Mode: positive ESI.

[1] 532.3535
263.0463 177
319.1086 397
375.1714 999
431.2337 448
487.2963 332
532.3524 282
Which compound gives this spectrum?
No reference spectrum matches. Ranked ion formulas (unconfirmed): C31H51NO4P+ 0.41. Mass differences fit C2H7N to 487.2963. RT = 7.1 min

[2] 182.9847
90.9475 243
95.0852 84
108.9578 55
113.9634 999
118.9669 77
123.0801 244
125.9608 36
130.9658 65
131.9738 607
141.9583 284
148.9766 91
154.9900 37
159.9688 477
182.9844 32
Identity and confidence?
Likely inorganic or metal-containing ion. (p = 0.80). RT = 7.1 min

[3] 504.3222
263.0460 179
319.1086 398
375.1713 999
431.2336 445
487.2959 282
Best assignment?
Tentatively CC(C)(C)c1cc2c(c(C(C)(C)C)c1)OP(=O)(O)Oc1c(cc(C(C)(C)C)cc1C(C)(C)C)C2 (C29H43O4P, [M+NH4]+). (p = 0.63). RT = 7.2 min.
Ranked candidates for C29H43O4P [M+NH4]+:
  CC(C)(C)c1cc2c(c(C(C)(C)C)c1)OP(=O)(O)Oc1c(cc(C(C)(C)C)cc1C(C)(C)C)C2, p=0.63
  none of these, p=0.37
Peaks:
  263.0460 = C13H12O4P+
  319.1086 = C17H20O4P+
  375.1713 = C21H28O4P+
  431.2336 = C25H36O4P+ loss of C4H11N
  487.2959 = C29H44O4P+ loss of NH3

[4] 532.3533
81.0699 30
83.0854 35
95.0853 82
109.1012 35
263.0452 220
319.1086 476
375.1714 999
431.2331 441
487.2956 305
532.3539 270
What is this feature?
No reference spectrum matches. Ranked ion formulas (unconfirmed): C31H51NO4P+ 0.81. If right, neutral C31H50NO4P, [M+H]+. Under C31H51NO4P+: assigned ions: 487.2956 C29H44O4P+, 431.2331 C25H36O4P+, 375.1714 C21H28O4P+, 319.1086 C17H20O4P+, 263.0452 C13H12O4P+, 95.0853 C7H11+. Mass differences fit C2H7N to 487.2956. RT = 7.2 min

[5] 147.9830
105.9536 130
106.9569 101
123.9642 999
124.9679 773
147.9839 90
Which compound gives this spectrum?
Likely inorganic or metal-containing ion. (p = 0.80). RT = 7.2 min

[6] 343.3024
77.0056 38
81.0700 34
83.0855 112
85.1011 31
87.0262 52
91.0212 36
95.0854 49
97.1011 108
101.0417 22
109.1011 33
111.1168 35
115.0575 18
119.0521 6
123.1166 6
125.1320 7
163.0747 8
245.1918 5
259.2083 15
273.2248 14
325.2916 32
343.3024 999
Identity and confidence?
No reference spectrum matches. Ranked ion formulas (unconfirmed): C21H43OS+ 0.33. Mass differences fit H2O to 325.2916. Small ions: 125.1320 C9H17+, 123.1166 C9H15+, 111.1168 C8H15+, 109.1011 C8H13+, 97.1011 C7H13+, 95.0854 C7H11+, 85.1011 C6H13+, 83.0855 C6H11+, 81.0700 C6H9+. RT = 7.2 min

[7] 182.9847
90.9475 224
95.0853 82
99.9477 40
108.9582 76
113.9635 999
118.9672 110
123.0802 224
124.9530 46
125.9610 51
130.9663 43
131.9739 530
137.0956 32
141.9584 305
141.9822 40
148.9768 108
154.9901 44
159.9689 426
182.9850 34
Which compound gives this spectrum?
Likely inorganic or metal-containing ion. (p = 0.80). RT = 7.3 min

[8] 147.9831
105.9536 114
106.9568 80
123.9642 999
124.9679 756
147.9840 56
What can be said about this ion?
Likely inorganic or metal-containing ion. (p = 0.80). RT = 7.3 min

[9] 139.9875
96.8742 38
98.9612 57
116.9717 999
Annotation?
Likely inorganic or metal-containing ion. (p = 0.65). RT = 7.3 min

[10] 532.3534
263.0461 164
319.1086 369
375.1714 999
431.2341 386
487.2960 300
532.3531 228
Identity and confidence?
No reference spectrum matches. Ranked ion formulas (unconfirmed): C31H51NO4P+ 0.60. If right, neutral C31H50NO4P, [M+H]+. Under C31H51NO4P+: fragments: 487.2960 C29H44O4P+, 431.2341 C25H36O4P+, 375.1714 C21H28O4P+, 319.1086 C17H20O4P+, 263.0461 C13H12O4P+. Mass differences fit C2H7N to 487.2960. RT = 7.4 min

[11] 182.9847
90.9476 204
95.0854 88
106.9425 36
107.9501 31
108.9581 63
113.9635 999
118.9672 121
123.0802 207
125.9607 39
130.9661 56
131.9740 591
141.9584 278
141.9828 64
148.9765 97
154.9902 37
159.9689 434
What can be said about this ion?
Likely inorganic or metal-containing ion. (p = 0.80). RT = 7.4 min

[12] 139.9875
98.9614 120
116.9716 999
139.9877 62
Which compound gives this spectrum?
Likely inorganic or metal-containing ion. A better scan would help confirm this. (p = 0.78). RT = 7.4 min

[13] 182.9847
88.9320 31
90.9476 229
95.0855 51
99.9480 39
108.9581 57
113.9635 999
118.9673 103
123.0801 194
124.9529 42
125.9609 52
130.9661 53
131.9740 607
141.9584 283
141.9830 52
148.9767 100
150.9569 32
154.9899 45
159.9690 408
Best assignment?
Likely inorganic or metal-containing ion. (p = 0.80). RT = 7.5 min

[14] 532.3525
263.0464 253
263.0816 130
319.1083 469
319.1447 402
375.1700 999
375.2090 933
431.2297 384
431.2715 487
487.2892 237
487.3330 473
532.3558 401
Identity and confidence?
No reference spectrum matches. Ranked ion formulas (unconfirmed): C31H51NO4P+ 0.70. If right, neutral C31H50NO4P, [M+H]+. Under C31H51NO4P+: fragment formulas: 487.3330 C30H48O3P+, 431.2715 C26H40O3P+, 375.2090 C22H32O3P+, 375.1700 C21H28O4P+, 319.1447 C18H24O3P+, 319.1083 C17H20O4P+, 263.0816 C14H16O3P+, 263.0464 C13H12O4P+. Mass differences fit CH3NO to 487.3330. RT = 7.5 min

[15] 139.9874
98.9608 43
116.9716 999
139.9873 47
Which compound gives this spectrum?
Likely inorganic or metal-containing ion. A better scan would help confirm this. (p = 0.78). RT = 7.5 min

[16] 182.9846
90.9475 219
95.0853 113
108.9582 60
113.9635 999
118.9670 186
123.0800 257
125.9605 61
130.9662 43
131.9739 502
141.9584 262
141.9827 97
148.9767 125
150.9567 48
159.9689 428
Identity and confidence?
Likely inorganic or metal-containing ion. (p = 0.80). RT = 7.5 min

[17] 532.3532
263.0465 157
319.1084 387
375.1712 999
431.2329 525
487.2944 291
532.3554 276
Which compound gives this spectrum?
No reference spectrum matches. Ranked ion formulas (unconfirmed): C31H51NO4P+ 0.35. Mass differences fit C2H7N to 487.2944. RT = 7.6 min

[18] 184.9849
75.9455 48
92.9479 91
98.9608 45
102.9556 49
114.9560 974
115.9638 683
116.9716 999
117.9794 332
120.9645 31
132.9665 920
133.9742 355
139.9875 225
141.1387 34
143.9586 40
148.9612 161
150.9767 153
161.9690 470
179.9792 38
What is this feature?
Likely inorganic or metal-containing ion. (p = 0.80). RT = 7.6 min

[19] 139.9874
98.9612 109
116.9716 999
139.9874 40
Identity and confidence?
Likely inorganic or metal-containing ion. A better scan would help confirm this. (p = 0.78). RT = 7.6 min

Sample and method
Species: Homo sapiens
Instrument: Q Exactive
Study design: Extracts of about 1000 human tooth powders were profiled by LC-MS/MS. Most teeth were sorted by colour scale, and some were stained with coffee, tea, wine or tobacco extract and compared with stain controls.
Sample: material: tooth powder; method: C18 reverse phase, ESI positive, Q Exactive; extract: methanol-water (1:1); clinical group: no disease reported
Title: phase2 1000 teeth
MassIVE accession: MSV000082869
